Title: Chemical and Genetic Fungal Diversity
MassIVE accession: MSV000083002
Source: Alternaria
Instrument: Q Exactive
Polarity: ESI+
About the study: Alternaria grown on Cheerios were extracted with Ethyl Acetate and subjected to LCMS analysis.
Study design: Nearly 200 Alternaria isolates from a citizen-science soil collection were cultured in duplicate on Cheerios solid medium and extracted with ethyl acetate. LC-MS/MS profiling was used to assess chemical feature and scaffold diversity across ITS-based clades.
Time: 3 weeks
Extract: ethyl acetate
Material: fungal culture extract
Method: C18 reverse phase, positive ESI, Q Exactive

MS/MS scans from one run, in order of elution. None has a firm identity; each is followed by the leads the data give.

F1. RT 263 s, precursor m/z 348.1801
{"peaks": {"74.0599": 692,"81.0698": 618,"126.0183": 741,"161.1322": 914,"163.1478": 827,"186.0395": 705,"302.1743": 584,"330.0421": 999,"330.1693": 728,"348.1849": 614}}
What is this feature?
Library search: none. Formula: undetermined. Losses from the precursor: H2O to 330.1693, CH2O2 to 302.1743. Fragments with one fitting formula: 163.1478 C12H19+, 161.1322 C12H17+, 126.0183 C5H4NO3+, 81.0698 C6H9+, 74.0599 C3H8NO+.

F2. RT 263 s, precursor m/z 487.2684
{"peaks": {"71.0491": [185, "C4H7O+"],"81.0698": [254, "C6H9+"],"83.0854": [234, "C6H11+"],"111.0804": [223, "C7H11O+"],"123.1166": [255, "C9H15+"],"223.0596": [277, "C11H11O5+"],"334.0081": 200,"390.0710": 999,"446.1326": 685,"469.2666": 324}}
What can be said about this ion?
The ion is C28H39O7+. This scan alone may not settle the call. Confidence 0.94.

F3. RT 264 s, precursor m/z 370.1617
{"peaks": {"81.0697": [201, "C6H9+"],"109.1010": [172, "C8H13+"],"208.0785": 231,"224.1276": [260, "C12H18NO3+"],"226.0318": 264,"226.0889": 391,"236.0735": 170,"336.0859": 210,"353.1527": 259,"370.1620": [999, "C19H25NNaO5+ precursor"]}}
Identity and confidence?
Likely formula C19H25NO5 ([M+Na]+, ion C19H25NNaO5+). This ion alone may not settle the call. Confidence 0.90.

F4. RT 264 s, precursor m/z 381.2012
{"peaks": {"123.0438": [83, "C7H7O2+"],"134.0962": [385, "C9H12N+"],"154.0859": [125, "C8H12NO2+"],"172.0965": [782, "C8H14NO3+"],"180.1016": [722, "C10H14NO2+"],"181.1051": 107,"321.1802": [150, "C17H25N2O4+ (loss of C2H4O2)"],"339.1906": [999, "C17H27N2O5+ (loss of C2H2O)"],"340.1935": 111,"363.2165": 87}}
Identity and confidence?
Tentative composition C19H29N2O6+. This scan alone may not settle the call. Confidence 0.72.

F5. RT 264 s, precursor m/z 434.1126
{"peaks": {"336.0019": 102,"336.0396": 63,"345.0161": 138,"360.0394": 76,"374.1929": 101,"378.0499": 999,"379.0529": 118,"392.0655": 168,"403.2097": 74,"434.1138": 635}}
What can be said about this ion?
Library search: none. Tentative formulas, best first: C17H26NO8P2+, score 0.37. Losses from the precursor: C3H6 to 392.0655, C4H8 to 378.0499.

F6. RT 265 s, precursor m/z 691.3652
{"peaks": {"196.0941": [999, "C8H15NNaO3+"],"197.0975": 43,"202.0834": [140, "C10H13NNaO2+"],"357.1776": [706, "C18H26N2NaO4+"],"358.1807": 72}}
Which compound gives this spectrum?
Tentative composition C36H52N4NaO8+. Likely class: Carboxylic acids and derivatives. Confidence 0.67.

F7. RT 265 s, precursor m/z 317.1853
{"peaks": {"86.0962": [87, "C5H12N+"],"128.1068": [119, "C7H14NO+"],"134.0961": [999, "C9H12N+"],"135.0995": 49}}
Identity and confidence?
Tentative composition C18H25N2O3+. Likely class: Carboxylic acids and derivatives. Confidence 0.89.
Possible structures for C18H26N2O4 [M+H-H2O]+ (probability): Simplicilliumtide H, CCC(C)C(NC(C)=O)C(=O)N(C)C(Cc1ccccc1)C(=O)O 0.34; CC(=O)NC(CC(C)C)C(=O)N(C)C(Cc1ccccc1)C(=O)O (in silico) 0.06; other 0.60

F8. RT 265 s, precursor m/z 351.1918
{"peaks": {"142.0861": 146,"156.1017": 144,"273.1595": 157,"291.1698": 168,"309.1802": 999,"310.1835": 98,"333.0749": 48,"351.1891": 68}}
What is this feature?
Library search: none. Tentative formulas, best first: C18H27N2O5+, score 0.10. Losses from the precursor: C2H4O2 to 291.1698. Fragments with one fitting formula: 156.1017 C8H14NO2+, 142.0861 C7H12NO2+.
